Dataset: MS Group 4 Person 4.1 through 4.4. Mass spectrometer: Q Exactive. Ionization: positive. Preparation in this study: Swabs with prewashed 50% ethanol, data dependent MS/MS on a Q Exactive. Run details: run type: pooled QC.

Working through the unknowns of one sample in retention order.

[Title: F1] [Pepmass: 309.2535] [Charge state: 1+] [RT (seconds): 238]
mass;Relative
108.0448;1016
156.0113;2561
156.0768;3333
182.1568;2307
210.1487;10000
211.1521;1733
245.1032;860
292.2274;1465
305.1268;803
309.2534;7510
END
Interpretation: Mass differences fit NH3 to 292.2274. By mass alone: 108.0448 C6H6NO+. Formula: undetermined. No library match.

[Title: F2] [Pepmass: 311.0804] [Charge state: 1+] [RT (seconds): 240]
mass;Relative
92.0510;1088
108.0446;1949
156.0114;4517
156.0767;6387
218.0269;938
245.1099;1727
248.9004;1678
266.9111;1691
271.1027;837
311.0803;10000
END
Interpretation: Tentatively Sulfadimethoxine, COc1cc(NS(=O)(=O)c2ccc(N)cc2)nc(OC)n1 or a related isomer (C12H14N4O4S, [M+H]+). Likely class: Benzene and substituted derivatives.
Assigned peaks: 108.0446 C6H6NO+; 156.0114 C6H6NO2S+; 156.0767 C6H10N3O2+; 218.0269 C11H8NO2S+ (loss of CH7N3O2); 311.0803 C12H15N4O4S+ (precursor)
Chance of each structure for C12H14N4O4S [M+H]+: Sulfadimethoxine, COc1cc(NS(=O)(=O)c2ccc(N)cc2)nc(OC)n1 0.40; sulphamoprine, COc1cc(OC)nc(NS(=O)(=O)c2ccc(N)cc2)n1 0.26; Sulfadoxine, COc1ncnc(NS(=O)(=O)c2ccc(N)cc2)c1OC 0.09; none of these 0.25

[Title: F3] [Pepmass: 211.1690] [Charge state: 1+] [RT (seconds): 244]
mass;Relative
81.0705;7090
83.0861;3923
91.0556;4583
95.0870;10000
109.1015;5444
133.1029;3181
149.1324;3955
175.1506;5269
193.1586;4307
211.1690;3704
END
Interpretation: Ion formula C13H23O2+; adduct and structure open. This ion alone may not settle the call.

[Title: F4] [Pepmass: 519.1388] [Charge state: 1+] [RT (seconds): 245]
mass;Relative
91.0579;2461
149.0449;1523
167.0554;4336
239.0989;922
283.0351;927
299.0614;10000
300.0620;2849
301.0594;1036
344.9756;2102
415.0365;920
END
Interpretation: Reads as siloxane background ion.

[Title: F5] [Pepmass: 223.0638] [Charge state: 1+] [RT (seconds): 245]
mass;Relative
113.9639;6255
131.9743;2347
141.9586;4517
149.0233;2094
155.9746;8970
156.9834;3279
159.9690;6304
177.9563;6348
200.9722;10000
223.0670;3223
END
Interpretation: Reads as inorganic or metal-containing ion.

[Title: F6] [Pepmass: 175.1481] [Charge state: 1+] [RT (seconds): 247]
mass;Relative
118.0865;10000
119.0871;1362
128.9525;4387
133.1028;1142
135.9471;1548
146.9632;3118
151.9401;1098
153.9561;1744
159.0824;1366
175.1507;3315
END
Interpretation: Ion formula C13H19+; adduct and structure open. May be an in-source fragment. Some main peaks are unassigned, so the spectrum may be mixed.

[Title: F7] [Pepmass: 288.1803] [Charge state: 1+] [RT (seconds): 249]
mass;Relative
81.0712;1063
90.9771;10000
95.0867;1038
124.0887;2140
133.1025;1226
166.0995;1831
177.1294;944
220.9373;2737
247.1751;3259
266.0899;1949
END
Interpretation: Tentative composition C14H26NO5+. Some main peaks are unassigned, so the spectrum may be mixed.

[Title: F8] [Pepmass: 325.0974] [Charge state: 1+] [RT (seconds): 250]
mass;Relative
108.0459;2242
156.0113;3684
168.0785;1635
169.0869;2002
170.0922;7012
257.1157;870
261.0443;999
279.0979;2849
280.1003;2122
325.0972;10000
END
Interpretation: By mass alone: 170.0922 C7H12N3O2+, 169.0869 C9H13O3+. Formula: undetermined. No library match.

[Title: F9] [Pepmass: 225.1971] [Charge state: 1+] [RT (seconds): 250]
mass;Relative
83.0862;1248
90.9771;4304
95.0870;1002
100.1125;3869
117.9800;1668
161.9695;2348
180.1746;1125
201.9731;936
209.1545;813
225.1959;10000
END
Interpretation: Tentative composition C13H25N2O+. A better scan would help confirm this.

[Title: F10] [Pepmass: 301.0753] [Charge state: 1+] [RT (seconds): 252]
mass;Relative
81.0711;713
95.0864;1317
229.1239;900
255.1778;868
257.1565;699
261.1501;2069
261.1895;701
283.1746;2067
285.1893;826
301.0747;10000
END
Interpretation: Ion formula C18H15NaOP+; adduct and structure open. This ion alone may not settle the call.

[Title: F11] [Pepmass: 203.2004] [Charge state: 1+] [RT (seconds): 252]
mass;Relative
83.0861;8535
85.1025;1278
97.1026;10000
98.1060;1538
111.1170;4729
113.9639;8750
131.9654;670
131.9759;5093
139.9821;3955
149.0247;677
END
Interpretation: C12H27O2+; most likely C12H26O2 as [M+H]+. No structure assigned.

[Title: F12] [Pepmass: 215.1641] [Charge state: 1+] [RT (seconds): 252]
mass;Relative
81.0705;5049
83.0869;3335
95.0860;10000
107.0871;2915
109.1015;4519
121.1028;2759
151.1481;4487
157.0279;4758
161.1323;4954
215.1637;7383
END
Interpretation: Tentative composition C12H23O3+. This spectrum alone may not be enough to confirm it.
Assigned peaks: 81.0705 C6H9+; 95.0860 C7H11+; 109.1015 C8H13+; 151.1481 C11H19+ (loss of CH2O2 + H2O); 161.1323 C12H17+ (loss of 3 H2O); 215.1637 C12H23O3+ (precursor)

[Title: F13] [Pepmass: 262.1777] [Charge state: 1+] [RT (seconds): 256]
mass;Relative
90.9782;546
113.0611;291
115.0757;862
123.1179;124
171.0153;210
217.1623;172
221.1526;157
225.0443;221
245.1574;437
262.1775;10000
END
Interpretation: Ion formula C14H25NNaO2+; adduct and structure open. This ion alone may not settle the call.

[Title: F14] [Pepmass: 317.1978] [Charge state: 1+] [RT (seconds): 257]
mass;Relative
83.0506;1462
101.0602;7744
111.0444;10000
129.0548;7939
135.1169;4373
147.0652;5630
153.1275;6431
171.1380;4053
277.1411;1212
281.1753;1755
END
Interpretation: By mass alone: 153.1275 C10H17O+, 135.1169 C10H15+, 129.0548 C6H9O3+, 111.0444 C6H7O2+, 101.0602 C5H9O2+. Formula: undetermined. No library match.

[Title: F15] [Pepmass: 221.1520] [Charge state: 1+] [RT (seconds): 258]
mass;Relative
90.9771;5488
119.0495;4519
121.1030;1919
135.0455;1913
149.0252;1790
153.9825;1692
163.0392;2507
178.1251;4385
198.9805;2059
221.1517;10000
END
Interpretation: Tentative composition C12H22NaO2+. This ion alone may not settle the call.

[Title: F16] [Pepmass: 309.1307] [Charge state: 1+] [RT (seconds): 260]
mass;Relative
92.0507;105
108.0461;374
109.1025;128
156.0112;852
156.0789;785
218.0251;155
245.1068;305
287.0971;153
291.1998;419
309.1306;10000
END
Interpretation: Tentative composition C14H22NaO6+. This spectrum alone may not be enough to confirm it.

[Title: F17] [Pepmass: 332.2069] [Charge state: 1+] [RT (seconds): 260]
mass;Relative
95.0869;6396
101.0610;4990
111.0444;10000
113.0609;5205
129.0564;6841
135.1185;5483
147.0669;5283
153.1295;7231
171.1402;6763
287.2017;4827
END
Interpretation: Tentative composition C16H30NO6+. This spectrum alone may not be enough to confirm it.

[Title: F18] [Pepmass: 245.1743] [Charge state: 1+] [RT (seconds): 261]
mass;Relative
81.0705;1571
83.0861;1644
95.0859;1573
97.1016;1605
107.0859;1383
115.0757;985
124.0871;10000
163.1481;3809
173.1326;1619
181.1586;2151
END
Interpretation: Tentatively Brassylic acid, O=C(O)CCCCCCCCCCCC(=O)O or a related isomer (C13H24O4, [M+H]+).
Assigned peaks: 81.0705 C6H9+; 83.0861 C6H11+; 95.0859 C7H11+; 97.1016 C7H13+; 107.0859 C8H11+; 115.0757 C6H11O2+; 163.1481 C12H19+ (loss of CH6O4); 173.1326 C13H17+ (loss of H8O4); 181.1586 C12H21O+ (loss of CH2O2 + H2O)
Chance of each structure for C13H24O4 [M+H]+: Brassylic acid, O=C(O)CCCCCCCCCCCC(=O)O 0.50; none of these 0.50

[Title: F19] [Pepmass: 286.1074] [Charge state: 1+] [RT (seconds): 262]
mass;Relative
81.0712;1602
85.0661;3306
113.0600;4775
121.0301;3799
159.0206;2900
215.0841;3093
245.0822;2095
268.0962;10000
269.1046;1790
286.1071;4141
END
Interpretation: C16H16NO4+; most likely C16H15NO4 as [M+H]+. No structure assigned.

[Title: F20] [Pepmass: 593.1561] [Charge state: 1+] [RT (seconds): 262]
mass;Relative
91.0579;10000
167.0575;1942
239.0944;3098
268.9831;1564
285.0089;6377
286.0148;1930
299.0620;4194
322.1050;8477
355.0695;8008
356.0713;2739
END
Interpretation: Reads as siloxane background ion.

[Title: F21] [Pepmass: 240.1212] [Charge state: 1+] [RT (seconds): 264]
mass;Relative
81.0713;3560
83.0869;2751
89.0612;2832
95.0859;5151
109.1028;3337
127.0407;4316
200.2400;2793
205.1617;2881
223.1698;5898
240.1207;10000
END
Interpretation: By mass alone: 95.0859 C7H11+. Formula: undetermined. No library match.

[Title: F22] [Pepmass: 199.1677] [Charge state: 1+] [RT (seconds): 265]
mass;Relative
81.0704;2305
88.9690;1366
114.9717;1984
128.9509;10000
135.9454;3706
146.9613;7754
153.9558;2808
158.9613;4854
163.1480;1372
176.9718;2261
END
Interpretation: Tentative composition C12H23O2+. Some main peaks are unassigned, so the spectrum may be mixed.

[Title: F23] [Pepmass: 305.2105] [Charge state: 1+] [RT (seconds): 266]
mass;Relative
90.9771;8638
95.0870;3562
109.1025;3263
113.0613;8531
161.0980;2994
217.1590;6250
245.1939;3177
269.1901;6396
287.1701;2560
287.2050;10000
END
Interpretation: Mass differences fit 2 H2O to 269.1901. Formula: undetermined. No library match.

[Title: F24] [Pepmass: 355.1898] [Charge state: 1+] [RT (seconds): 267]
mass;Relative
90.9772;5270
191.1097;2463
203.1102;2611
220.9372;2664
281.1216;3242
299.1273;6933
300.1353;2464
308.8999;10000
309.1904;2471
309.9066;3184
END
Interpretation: Mass differences fit C4H8 to 299.1273. Formula: undetermined. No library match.

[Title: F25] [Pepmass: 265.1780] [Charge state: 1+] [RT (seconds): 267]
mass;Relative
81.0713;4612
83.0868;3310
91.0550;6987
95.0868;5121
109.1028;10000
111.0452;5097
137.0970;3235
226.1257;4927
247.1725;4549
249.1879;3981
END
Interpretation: Formula: undetermined. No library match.

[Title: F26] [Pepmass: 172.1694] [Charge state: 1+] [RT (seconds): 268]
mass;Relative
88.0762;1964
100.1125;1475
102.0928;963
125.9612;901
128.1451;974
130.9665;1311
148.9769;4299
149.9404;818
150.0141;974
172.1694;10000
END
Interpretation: C10H22NO+; most likely C10H21NO as [M+H]+. No structure assigned.

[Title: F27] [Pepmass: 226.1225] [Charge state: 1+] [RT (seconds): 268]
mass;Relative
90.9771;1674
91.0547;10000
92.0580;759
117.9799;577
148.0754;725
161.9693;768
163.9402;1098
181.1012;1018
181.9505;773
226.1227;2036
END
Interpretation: Tentative composition C15H16NO+.
Assigned peaks: 91.0547 C7H7+; 148.0754 C9H10NO+ (loss of C6H6); 181.1012 C14H13+ (loss of CH3NO); 226.1227 C15H16NO+ (precursor)

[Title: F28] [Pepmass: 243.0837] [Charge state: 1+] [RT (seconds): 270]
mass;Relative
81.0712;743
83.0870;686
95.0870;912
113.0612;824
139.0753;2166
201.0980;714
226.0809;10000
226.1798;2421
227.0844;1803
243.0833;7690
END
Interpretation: Candidate ion formulas, none certain: C15H15OS+, score 0.14. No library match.

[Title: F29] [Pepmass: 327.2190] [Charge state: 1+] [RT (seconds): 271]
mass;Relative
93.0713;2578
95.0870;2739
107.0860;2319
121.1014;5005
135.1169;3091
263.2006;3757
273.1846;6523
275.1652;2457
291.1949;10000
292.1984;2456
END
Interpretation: By mass alone: 135.1169 C10H15+, 121.1014 C9H13+, 107.0860 C8H11+. Formula: undetermined. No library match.

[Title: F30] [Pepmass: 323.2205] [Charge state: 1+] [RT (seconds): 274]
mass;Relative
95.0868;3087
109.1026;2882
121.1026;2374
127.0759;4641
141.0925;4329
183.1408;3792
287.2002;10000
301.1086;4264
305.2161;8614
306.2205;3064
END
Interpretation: Mass differences fit 2 H2O to 287.2002. By mass alone: 127.0759 C7H11O2+. Formula: undetermined. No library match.
